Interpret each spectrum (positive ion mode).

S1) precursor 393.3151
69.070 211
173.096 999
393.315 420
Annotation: Best ion formula, uncertain: C28H41O+.
Peak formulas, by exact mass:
m/z 69.070 C5H9+
m/z 173.096 C12H13O+
m/z 393.315 precursor

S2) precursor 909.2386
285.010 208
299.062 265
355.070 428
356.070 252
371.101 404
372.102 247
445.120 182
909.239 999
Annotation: Reads as siloxane background ion.

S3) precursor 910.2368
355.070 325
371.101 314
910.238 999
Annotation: Reads as siloxane background ion.
